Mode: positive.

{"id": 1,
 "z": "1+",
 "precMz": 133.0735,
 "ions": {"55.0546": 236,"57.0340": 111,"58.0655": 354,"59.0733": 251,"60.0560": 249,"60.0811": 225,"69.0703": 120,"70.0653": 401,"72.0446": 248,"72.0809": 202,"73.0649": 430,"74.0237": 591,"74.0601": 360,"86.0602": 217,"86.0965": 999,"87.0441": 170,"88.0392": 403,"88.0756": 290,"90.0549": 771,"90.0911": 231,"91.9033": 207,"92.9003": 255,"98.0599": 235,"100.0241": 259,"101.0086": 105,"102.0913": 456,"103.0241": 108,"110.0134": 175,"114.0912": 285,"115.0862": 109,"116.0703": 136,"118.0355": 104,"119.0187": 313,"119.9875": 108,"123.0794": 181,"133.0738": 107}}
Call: Precursor loses C2H2O3 to 59.0733. By mass alone: 116.0703 C5H10NO2+, 90.0549 C3H8NO2+, 88.0756 C4H10NO+, 88.0392 C3H6NO2+, 87.0441 C4H7O2+, 86.0602 C4H8NO+, 74.0601 C3H8NO+, 74.0237 C2H4NO2+, 73.0649 C4H9O+, 72.0809 C4H10N+, 72.0446 C3H6NO+, 70.0653 C4H8N+, 69.0703 C5H9+, 60.0811 C3H10N+, 58.0655 C3H8N+, 55.0546 C4H7+. Possible markers: 70.0653 (proline immonium). Formula: undetermined. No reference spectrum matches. It comes off at 0.3 min.

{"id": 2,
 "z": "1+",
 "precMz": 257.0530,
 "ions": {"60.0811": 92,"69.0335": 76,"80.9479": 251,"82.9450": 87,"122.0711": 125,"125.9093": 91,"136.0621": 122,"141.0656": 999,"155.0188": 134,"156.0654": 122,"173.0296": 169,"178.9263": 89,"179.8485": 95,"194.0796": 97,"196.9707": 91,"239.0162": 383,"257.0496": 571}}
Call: By mass alone: 136.0621 C5H6N5+, 122.0711 C6H8N3+, 69.0335 C4H5O+, 60.0811 C3H10N+. Formula: undetermined. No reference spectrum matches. It comes off at 0.3 min.

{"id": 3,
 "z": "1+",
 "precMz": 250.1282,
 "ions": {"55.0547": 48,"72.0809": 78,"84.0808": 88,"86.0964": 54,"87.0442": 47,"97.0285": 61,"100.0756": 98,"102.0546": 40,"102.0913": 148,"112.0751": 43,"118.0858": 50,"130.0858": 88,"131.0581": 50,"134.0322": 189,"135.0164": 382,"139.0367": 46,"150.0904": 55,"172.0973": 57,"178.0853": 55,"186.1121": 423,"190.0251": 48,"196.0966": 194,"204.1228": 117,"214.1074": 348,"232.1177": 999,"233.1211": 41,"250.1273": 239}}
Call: Likely formula C10H19NO6 ([M+H]+, ion C10H20NO6+). Estimated probability 0.90. It comes off at 0.4 min.
Chance of each structure for C10H19NO6 [M+H]+: CC(C)C(NCC1(O)OCC(O)C1O)C(=O)O (in silico) 12% | CC(C)C(NCC(=O)C(O)C(O)CO)C(=O)O 8% | something else 80%
Peak formulas, by exact mass: 250.1273: precursor | 232.1177: C10H18NO5+ (H2O lost) | 214.1074: C10H16NO4+ (2 H2O lost) | 204.1228: C9H18NO4+ (CH2O2 lost) | 196.0966: C10H14NO3+ (3 H2O lost) | 186.1121: C9H16NO3+ (CH2O2 + H2O lost) | 178.0853: C10H12NO2+ (H8O4 lost) | 172.0973: C8H14NO3+ (C2H6O3 lost) | 150.0904: C9H12NO+ | 130.0858: C6H12NO2+ | 118.0858: C5H12NO2+ | 112.0751: C6H10NO+ | 102.0913: C5H12NO+ | 102.0546: C4H8NO2+ | 100.0756: C5H10NO+ | 97.0285: C5H5O2+ | 87.0442: C4H7O2+ | 86.0964: C5H12N+ | 84.0808: C5H10N+ | 72.0809: C4H10N+ | 55.0547: C4H7+

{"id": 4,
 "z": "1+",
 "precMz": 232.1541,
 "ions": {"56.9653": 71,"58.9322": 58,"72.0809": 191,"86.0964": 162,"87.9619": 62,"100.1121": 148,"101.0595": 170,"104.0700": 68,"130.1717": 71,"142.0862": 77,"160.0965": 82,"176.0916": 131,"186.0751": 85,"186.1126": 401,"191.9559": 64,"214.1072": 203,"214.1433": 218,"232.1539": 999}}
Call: Ion formula probably C11H22NO4+. Estimated probability 0.88. It comes off at 0.4 min.
Peak formulas, by exact mass: 232.1539: precursor | 214.1433: C11H20NO3+ (H2O lost) | 186.1126: C9H16NO3+ (C2H6O lost) | 176.0916: C7H14NO4+ (C4H8 lost) | 160.0965: C7H14NO3+ (C4H8O lost) | 142.0862: C7H12NO2+ (C4H10O2 lost) | 104.0700: C4H10NO2+ | 101.0595: C5H9O2+ | 100.1121: C6H14N+ | 86.0964: C5H12N+ | 72.0809: C4H10N+

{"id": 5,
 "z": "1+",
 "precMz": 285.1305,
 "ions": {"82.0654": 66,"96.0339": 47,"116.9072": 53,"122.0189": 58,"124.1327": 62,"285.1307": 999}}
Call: Ion formula probably C10H17N6O4+. This ion alone may not settle the call. It comes off at 0.5 min.

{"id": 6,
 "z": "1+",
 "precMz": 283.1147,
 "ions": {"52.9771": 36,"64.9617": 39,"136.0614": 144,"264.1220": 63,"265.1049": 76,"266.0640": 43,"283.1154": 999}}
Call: Precursor loses H2O to 265.1049. By mass alone: 136.0614 C5H6N5+. Possible markers: 136.0614 (protonated adenine). Formula: undetermined. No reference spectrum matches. It comes off at 0.5 min.

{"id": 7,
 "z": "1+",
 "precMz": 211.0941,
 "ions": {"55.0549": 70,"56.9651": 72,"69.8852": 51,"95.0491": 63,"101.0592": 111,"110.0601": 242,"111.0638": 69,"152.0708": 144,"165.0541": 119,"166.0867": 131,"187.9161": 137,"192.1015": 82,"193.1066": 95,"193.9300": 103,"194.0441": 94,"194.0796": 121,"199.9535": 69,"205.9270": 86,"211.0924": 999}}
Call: By mass alone: 152.0708 C8H10NO2+, 101.0592 C5H9O2+. Formula: undetermined. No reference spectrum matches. It comes off at 0.5 min.

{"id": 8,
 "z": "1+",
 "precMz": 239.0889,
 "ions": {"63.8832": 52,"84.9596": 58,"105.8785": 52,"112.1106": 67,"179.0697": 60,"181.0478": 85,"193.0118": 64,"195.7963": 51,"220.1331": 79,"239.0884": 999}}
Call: Ion formula probably C10H16NaO5+. This ion alone may not settle the call. It comes off at 0.6 min.

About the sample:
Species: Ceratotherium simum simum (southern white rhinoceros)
Instrument: Q Exactive
Study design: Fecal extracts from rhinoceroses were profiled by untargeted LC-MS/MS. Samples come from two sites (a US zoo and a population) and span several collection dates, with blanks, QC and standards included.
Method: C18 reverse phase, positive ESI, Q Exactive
Health: healthy
Material: feces
Sex: male
Extract: methanol-water (1:1)
Study: SD Zoo - Rhino fecal samples 2019
Repository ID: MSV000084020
